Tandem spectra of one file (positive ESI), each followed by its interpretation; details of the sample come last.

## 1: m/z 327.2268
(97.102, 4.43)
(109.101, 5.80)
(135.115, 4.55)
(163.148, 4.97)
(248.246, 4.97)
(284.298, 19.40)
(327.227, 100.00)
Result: Fragments with one fitting formula: 163.148 C12H19+, 109.101 C8H13+. Retention 9.0 min.

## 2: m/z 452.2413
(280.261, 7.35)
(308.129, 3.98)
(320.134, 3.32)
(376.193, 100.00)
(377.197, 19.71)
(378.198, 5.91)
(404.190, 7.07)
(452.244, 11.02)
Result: Ranked ion formulas (unconfirmed): C18H40NNaO8P+ 0.75. Top candidate: [M+Na]+ of C18H40NO8P. Retention 6.2 min.

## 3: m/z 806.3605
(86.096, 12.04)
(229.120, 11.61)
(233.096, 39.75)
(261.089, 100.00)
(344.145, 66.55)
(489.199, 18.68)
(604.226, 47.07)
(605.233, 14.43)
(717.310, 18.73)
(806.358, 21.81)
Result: Ion formula probably C33H56N7O14S+. Retention 3.9 min.
Fragment ions: 806.358 = C33H56N7O14S+ precursor; 717.310 = C30H49N6O12S+ loss of C3H7NO2; 86.096 = C5H12N+

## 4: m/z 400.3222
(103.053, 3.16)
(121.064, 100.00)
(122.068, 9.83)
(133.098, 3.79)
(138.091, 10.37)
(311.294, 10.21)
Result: Tentatively the lipid FA 18:2 amide of tyramine (C26H41NO2, [M+H]+). Retention 8.3 min.
Fragment ions: 311.294 = C20H39O2+ loss of C6H3N; 138.091 = C8H12NO+; 121.064 = C8H9O+

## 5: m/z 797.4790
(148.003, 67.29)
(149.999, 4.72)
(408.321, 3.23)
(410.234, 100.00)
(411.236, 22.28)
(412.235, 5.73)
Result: Likely the lipid FA 18:2 amide of taurine (C20H37NO4S, [2M+Na]+). This ion alone may not settle the call. Retention 6.8 min.
Fragment ions: 149.999 = C5H5NNaOS+

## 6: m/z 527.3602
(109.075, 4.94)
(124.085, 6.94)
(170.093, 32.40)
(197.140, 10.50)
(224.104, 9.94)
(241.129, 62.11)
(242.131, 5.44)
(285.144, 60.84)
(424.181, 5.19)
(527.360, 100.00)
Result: C30H47N4O4+; most likely C30H46N4O4 as [M+H]+. No structure assigned. Retention 6.6 min.
Fragment ions: 527.360 = C30H47N4O4+ precursor; 241.129 = C10H17N4O3+; 109.075 = C6H9N2+
Ranked candidates for C30H46N4O4 [M+H]+: 0.19 CCCCCC=CCC=CCC=CCC=CCCCC(=O)NCCC(=O)NC(Cc1cncn1C)C(=O)O (in silico); 0.81 none of these

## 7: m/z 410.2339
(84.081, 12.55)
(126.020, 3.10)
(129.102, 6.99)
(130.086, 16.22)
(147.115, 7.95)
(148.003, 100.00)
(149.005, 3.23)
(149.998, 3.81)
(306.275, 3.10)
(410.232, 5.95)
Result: C20H37NNaO4S+; most likely C20H37NO4S as [M+Na]+. No structure assigned. Likely class: Fatty Acyls. Retention 6.9 min.
Fragment ions: 410.232 = C20H37NNaO4S+ precursor; 130.086 = C6H12NO2+; 84.081 = C5H10N+

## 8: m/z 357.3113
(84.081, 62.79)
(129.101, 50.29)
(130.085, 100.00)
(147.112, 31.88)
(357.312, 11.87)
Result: C20H41N2O3+; most likely C20H40N2O3 as [M+H]+. No structure assigned. Likely class: Carboxylic acids and derivatives. Retention 6.1 min.
Fragment ions: 357.312 = C20H41N2O3+ precursor; 147.112 = C6H15N2O2+; 130.085 = C6H12NO2+; 129.101 = C6H13N2O+; 84.081 = C5H10N+
Ranked candidates for C20H40N2O3 [M+H]+: 0.13 N6-myristoyl lysine, CCCCCCCCCCCCCC(=O)NCCCCC(N)C(=O)O; 0.13 Lys-C14:0, CCCCCCCCCCCCCC(=O)NC(CCCCN)C(=O)O; 0.74 none of these

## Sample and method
Source given for the study: food metagenome
Acquired on: maXis
Method: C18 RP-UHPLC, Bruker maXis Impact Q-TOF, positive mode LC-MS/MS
Material: food and beverage
Extract: ethanol
Project: Global Foodomics dataset 3500
Tags: food
MassIVE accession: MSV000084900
